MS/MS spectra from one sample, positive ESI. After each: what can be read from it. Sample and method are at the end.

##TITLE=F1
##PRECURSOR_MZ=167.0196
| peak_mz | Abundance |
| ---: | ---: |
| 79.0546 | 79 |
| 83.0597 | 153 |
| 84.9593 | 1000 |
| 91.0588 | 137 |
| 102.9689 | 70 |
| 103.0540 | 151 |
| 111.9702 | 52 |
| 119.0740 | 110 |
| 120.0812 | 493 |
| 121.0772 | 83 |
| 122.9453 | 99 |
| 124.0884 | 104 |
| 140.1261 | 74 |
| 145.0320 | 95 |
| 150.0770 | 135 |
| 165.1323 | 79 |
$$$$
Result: Likely inorganic or metal-containing ion. This scan alone may not settle the call. (p = 0.70). RT 300 s.

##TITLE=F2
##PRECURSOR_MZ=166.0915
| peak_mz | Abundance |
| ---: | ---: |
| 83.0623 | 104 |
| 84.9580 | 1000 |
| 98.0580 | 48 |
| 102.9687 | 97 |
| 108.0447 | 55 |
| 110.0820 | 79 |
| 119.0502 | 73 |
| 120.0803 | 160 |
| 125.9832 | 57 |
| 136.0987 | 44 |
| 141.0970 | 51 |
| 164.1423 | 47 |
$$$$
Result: No confident formula. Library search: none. RT 314 s.

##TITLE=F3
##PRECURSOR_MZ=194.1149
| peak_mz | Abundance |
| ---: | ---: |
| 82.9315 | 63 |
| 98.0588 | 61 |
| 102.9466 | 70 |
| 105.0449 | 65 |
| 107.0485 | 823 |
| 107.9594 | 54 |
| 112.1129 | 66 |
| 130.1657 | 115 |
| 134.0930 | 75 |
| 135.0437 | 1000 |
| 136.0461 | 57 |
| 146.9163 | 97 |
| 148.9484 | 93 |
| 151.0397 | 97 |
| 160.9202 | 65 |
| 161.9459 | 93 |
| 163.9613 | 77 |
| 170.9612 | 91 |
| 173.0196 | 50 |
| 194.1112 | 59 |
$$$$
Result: Low-mass fragments fit 112.1129 C7H14N+. No confident formula. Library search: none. RT 245 s.

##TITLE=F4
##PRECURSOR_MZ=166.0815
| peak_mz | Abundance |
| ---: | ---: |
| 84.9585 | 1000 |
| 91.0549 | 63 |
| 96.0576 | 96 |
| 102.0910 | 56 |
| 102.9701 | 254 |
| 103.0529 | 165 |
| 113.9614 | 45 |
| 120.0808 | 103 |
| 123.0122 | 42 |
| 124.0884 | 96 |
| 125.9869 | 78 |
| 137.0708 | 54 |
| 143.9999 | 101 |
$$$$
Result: Low-mass fragments fit 91.0549 C7H7+. No confident formula. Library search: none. RT 247 s.

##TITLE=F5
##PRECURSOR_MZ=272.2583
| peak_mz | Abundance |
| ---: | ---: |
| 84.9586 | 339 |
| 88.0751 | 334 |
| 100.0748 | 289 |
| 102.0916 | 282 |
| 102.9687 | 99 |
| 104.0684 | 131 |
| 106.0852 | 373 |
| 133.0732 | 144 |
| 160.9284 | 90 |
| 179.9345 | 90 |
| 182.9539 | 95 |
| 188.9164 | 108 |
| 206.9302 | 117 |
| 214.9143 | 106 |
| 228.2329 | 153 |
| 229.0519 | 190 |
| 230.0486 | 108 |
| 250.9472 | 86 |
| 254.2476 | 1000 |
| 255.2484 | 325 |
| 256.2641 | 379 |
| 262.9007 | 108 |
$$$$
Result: C16H34NO2+; most likely C16H33NO2 as [M+H]+. No structure assigned. RT 271 s.

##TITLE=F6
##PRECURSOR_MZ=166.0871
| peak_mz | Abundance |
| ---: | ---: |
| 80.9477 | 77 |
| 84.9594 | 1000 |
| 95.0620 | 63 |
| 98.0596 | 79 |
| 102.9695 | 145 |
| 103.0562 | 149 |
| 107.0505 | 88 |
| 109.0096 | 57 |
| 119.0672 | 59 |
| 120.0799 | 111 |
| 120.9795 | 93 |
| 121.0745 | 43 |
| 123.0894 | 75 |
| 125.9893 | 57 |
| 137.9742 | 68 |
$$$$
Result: The ion is C9H12NO2+. Much of the strong signal is not assigned to this ion. RT 262 s.

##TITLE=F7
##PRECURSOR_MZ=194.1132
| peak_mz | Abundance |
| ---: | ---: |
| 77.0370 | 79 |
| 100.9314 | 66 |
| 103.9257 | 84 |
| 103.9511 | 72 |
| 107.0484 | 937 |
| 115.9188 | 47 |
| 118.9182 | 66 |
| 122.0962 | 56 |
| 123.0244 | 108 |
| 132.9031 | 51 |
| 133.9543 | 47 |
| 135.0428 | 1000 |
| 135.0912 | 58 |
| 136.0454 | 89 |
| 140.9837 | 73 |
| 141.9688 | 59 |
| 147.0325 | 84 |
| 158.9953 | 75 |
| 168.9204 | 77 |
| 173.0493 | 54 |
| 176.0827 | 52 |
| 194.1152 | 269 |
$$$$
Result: No confident formula. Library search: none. RT 206 s.

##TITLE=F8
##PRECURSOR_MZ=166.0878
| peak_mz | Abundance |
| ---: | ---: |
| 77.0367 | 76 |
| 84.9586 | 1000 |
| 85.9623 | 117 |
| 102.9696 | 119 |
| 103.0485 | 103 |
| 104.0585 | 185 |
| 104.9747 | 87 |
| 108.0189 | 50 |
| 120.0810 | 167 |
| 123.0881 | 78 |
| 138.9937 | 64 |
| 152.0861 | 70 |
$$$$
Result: Low-mass fragments fit 120.0810 C8H10N+. Commonly read as 120.0810 (phenylalanine immonium), though other structures fit. No confident formula. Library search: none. RT 284 s.

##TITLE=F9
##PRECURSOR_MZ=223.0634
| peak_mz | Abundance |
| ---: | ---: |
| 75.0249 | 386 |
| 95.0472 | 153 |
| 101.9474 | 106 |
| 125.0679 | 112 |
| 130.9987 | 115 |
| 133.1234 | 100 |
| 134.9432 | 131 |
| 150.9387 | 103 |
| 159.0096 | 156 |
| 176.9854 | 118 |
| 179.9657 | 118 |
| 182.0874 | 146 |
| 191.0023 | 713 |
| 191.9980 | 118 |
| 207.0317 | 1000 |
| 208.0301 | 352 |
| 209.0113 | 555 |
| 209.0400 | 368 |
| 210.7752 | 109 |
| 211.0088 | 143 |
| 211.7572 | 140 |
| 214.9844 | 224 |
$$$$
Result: Tentative composition C9H19S3+. This scan alone may not settle the call. Much of the strong signal is not assigned to this ion. RT 270 s.

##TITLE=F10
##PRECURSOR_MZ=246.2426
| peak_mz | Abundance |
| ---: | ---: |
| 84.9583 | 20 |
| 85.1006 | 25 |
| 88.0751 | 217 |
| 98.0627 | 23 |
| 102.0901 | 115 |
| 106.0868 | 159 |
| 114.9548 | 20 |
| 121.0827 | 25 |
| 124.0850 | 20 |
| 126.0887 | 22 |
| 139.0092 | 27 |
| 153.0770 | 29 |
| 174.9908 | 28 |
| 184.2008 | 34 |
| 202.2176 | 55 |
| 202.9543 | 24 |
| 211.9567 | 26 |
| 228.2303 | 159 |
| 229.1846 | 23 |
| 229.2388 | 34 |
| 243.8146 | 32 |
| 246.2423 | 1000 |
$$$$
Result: The ion is C14H32NO2+. This scan alone may not settle the call. RT 219 s.

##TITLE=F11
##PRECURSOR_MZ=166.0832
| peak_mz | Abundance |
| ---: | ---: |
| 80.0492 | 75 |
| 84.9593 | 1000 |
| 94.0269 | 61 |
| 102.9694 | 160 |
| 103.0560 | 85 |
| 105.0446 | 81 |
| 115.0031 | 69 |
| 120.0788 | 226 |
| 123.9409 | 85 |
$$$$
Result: Precursor loses CH2O2 to 120.0788. Low-mass fragments fit 105.0446 C6H5N2+. No confident formula. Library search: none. RT 308 s.

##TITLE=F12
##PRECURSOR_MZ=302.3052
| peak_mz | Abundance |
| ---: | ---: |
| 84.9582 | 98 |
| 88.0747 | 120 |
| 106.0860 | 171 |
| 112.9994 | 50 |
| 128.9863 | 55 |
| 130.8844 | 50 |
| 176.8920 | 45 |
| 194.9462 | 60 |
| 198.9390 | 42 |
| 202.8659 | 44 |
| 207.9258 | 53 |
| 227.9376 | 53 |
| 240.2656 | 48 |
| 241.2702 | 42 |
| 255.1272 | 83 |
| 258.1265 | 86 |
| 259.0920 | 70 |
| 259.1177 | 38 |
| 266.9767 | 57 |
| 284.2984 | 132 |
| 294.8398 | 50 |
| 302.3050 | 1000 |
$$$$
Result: The ion is C18H40NO2+. RT 305 s.

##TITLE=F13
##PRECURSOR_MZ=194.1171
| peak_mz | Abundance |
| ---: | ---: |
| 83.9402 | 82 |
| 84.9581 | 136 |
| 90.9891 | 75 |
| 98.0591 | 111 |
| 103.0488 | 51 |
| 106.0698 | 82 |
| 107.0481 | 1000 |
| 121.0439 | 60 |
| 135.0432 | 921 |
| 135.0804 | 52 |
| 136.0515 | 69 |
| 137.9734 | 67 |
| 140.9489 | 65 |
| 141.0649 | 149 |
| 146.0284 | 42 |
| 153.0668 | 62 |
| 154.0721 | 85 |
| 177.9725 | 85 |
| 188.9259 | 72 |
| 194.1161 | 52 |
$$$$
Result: Tentative composition C11H16NO2+. This scan alone may not settle the call. RT 224 s.

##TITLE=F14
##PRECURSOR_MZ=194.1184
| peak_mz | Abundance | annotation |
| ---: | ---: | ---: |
| 77.0374 | 58 |  |
| 81.0347 | 53 |  |
| 97.9916 | 49 |  |
| 101.9620 | 69 |  |
| 103.9535 | 67 |  |
| 107.0484 | 579 | C7H7O+ (loss of C4H9NO) |
| 109.0781 | 69 |  |
| 114.9154 | 47 |  |
| 118.9436 | 59 |  |
| 135.0435 | 1000 | C8H7O2+ (loss of C3H9N) |
| 137.0314 | 61 |  |
| 155.8832 | 105 |  |
| 163.0029 | 45 |  |
| 169.1360 | 52 |  |
| 179.0891 | 81 |  |
$$$$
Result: The ion is C11H16NO2+. This scan alone may not settle the call. (p = 0.98). RT 302 s.

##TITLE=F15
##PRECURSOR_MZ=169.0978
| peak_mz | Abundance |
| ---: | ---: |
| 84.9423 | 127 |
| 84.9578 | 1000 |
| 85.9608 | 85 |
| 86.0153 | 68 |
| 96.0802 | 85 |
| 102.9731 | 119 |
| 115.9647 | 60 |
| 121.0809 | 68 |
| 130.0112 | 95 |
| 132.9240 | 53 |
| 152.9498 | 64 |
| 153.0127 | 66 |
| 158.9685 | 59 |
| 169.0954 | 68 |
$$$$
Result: Tentative composition C8H13N2O2+. This scan alone may not settle the call. Much of the strong signal is not assigned to this ion. RT 253 s.

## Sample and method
Instrument: maXis
Study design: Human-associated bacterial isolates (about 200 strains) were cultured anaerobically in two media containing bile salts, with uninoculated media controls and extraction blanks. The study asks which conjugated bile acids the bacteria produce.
Run type: blank
Method: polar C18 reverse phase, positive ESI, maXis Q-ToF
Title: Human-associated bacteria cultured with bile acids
